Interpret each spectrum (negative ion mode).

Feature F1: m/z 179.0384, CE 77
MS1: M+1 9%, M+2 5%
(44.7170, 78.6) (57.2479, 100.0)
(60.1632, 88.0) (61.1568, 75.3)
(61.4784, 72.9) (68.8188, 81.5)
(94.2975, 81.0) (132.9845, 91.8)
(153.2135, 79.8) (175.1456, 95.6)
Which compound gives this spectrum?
Tentative composition C6H11O4S-. Another ion of the same compound would help confirm this. Some main peaks are unassigned, so the spectrum may be mixed. Retention time: 493 s.

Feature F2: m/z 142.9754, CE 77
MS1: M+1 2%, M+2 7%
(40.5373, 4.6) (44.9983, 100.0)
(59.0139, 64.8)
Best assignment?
Probably not a sample metabolite as such: salt cluster ion, C3H4O4K-. Retention time: 496 s.

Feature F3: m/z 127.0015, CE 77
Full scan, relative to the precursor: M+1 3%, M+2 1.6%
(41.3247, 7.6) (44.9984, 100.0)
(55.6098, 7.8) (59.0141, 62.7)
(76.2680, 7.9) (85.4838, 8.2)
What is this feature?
Probably not a sample metabolite as such: salt cluster ion, C3H4O4Na-. Retention time: 496 s.

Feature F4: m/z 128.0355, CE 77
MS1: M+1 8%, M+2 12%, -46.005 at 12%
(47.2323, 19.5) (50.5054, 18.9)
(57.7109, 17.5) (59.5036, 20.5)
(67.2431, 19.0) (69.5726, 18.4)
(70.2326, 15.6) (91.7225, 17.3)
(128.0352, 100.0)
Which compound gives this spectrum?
Composition C5H6NO3-; not identified further. This scan alone may not settle the call. Some main peaks are unassigned, so the spectrum may be mixed. Retention time: 498 s.

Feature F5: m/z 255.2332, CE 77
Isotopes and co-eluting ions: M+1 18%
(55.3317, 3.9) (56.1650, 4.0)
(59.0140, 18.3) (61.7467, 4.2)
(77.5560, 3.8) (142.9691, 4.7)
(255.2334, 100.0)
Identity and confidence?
Composition C16H31O2-; not identified further. This scan alone may not settle the call. Retention time: 497 s.

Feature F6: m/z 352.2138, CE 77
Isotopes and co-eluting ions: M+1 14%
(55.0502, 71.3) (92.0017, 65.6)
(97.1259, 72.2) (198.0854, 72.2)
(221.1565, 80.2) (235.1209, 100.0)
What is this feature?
Tentative composition C19H30NO5-. This scan alone may not settle the call. Some main peaks are unassigned, so the spectrum may be mixed. Retention time: 493 s.

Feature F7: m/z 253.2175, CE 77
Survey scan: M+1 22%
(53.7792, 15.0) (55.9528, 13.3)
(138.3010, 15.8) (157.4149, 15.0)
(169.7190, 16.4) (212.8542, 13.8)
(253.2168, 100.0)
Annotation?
Composition C16H29O2-; not identified further. This scan alone may not settle the call. Retention time: 498 s.

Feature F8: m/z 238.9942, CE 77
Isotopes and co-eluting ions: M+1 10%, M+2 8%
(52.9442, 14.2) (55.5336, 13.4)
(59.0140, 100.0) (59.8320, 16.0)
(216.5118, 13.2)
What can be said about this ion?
Probably not a sample metabolite as such: salt cluster ion, C6H9O6NaK-. Retention time: 493 s.

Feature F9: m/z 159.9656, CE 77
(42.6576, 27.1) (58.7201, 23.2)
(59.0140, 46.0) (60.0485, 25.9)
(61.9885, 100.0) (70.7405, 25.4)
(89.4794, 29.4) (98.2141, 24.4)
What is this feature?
Probably not a sample metabolite as such: salt cluster ion, C2H3NO5K-. This scan alone may not settle the call. Retention time: 496 s.

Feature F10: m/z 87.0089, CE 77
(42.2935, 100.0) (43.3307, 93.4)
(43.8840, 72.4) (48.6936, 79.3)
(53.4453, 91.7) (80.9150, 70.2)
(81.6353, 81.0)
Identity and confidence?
Composition C3H3O3-; not identified further. This scan alone may not settle the call. Some main peaks are unassigned, so the spectrum may be mixed. Retention time: 496 s.

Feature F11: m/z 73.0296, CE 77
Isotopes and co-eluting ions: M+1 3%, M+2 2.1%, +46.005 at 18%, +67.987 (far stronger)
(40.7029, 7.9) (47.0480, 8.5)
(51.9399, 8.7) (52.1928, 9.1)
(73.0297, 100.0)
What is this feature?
Composition C3H5O2-; not identified further. This scan alone may not settle the call. Retention time: 493 s.

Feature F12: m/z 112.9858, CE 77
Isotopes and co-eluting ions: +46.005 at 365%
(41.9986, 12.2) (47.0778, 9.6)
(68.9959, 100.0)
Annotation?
Tentatively Trifluoroacetic acid, O=C(O)C(F)(F)F (C2HF3O2, [M-H]-). Likely class: Carboxylic acids and derivatives. Retention time: 499 s.
Possible structures for C2HF3O2 [M-H]- (probability): Trifluoroacetic acid, O=C(O)C(F)(F)F, p=52%; other, p=48%

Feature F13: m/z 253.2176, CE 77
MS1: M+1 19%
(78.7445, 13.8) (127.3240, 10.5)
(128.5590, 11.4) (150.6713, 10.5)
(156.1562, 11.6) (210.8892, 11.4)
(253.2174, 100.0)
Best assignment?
Composition C16H29O2-; not identified further. This scan alone may not settle the call. Retention time: 494 s.

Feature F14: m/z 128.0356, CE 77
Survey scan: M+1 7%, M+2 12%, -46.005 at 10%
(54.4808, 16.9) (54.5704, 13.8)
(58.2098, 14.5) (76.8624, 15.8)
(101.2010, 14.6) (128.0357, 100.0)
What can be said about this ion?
Composition C5H6NO3-; not identified further. This scan alone may not settle the call. Retention time: 494 s.

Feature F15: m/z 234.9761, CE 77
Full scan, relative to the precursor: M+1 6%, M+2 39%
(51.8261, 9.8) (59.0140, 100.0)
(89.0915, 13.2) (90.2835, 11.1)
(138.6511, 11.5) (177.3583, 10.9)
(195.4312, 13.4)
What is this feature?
Reads as inorganic or metal-containing ion. This scan alone may not settle the call. Retention time: 496 s.

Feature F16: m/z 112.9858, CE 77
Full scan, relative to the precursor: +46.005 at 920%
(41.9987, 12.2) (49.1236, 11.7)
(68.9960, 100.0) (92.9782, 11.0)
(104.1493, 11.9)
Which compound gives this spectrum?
Tentatively Trifluoroacetic acid, O=C(O)C(F)(F)F (C2HF3O2, [M-H]-). Likely class: Carboxylic acids and derivatives. Retention time: 495 s.
Possible structures for C2HF3O2 [M-H]- (probability): Trifluoroacetic acid, O=C(O)C(F)(F)F, p=54%; 2,2-difluoro-2-hydroxyacetyl fluoride, O=C(F)C(O)(F)F, p=11%; 3,3,4-trifluorodioxetane, FC1OOC1(F)F, p=5%; other, p=30%

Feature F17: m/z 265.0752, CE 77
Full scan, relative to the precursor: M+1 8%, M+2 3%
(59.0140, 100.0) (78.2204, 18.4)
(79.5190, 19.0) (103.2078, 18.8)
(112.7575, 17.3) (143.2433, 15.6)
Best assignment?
Tentative composition C10H17O6S-. This scan alone may not settle the call. Retention time: 494 s.

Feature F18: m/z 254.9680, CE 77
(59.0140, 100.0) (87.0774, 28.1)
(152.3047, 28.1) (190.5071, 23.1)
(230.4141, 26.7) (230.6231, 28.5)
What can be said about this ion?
Probably not a sample metabolite as such: salt cluster ion, C6H9O6K2-. This scan alone may not settle the call. The spectrum may be mixed. Retention time: 498 s.

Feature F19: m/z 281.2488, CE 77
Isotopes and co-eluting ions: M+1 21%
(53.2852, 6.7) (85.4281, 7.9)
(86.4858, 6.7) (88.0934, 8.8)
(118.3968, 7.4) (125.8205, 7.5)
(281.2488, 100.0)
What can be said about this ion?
Composition C18H33O2-; not identified further. This scan alone may not settle the call. Retention time: 499 s.

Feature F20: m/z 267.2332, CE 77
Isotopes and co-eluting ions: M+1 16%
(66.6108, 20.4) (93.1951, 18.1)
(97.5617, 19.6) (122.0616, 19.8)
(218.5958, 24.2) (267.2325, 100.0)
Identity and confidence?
Tentative composition C17H31O2-. This scan alone may not settle the call. Retention time: 499 s.

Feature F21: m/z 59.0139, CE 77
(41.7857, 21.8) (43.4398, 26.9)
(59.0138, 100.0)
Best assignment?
Composition C2H3O2-; not identified further. This scan alone may not settle the call. Retention time: 497 s.

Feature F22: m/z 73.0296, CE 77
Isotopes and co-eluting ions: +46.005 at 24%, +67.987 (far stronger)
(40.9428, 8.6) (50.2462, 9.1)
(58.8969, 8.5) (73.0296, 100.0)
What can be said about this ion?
Tentative composition C3H5O2-. This scan alone may not settle the call. Retention time: 497 s.

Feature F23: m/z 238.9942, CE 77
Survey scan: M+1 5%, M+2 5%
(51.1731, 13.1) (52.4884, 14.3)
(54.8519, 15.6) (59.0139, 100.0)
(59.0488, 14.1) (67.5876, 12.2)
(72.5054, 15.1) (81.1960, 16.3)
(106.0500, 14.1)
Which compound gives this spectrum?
Probably not a sample metabolite as such: salt cluster ion, C4H9O8PNa-. This scan alone may not settle the call. Retention time: 494 s.

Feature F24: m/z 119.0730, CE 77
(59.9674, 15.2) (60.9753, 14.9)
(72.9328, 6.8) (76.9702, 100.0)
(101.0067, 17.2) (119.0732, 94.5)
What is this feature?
Reads as inorganic or metal-containing ion. The spectrum may be mixed. Retention time: 493 s.

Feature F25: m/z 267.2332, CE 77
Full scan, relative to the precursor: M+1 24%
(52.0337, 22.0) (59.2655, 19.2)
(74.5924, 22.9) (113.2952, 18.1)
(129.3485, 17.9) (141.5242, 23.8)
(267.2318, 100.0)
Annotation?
Tentative composition C17H31O2-. This scan alone may not settle the call. Some main peaks are unassigned, so the spectrum may be mixed. Retention time: 494 s.

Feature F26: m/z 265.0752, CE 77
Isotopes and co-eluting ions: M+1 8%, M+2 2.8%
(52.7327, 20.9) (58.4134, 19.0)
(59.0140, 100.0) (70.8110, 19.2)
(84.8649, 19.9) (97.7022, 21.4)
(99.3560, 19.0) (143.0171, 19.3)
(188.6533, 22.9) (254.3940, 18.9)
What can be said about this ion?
Tentative composition C10H17O6S-. This scan alone may not settle the call. Some main peaks are unassigned, so the spectrum may be mixed. Retention time: 497 s.

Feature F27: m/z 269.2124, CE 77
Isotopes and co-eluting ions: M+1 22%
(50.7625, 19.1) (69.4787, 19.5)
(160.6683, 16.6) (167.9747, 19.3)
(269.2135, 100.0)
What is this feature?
Tentative composition C16H29O3-. This scan alone may not settle the call. Retention time: 496 s.

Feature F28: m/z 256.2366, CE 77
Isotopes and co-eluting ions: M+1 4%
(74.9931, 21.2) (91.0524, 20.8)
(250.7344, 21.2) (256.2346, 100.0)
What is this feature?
Tentative composition C16H31O2-. What was isolated is the M+1 isotope of that ion. Retention time: 498 s.

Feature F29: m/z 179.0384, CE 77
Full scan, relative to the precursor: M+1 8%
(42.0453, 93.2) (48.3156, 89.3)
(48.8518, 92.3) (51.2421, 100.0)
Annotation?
Tentative composition C6H11O4S-. Another ion of the same compound would help confirm this. Some main peaks are unassigned, so the spectrum may be mixed. Retention time: 497 s.

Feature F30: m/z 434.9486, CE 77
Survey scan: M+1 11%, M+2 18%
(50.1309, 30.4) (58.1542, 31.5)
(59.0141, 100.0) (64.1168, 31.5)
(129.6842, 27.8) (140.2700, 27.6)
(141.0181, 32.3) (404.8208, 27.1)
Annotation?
Probably not a sample metabolite as such: salt cluster ion, C8H15O12PNaK2-. This scan alone may not settle the call. Retention time: 496 s.

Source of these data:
Source: Escherichia coli
MS platform: Thermo Orbitrap Exploris 240
This injection: time: 2 h; treatment: untreated growth control; material: bacterial cell pellet; strain: clinical isolate
Title: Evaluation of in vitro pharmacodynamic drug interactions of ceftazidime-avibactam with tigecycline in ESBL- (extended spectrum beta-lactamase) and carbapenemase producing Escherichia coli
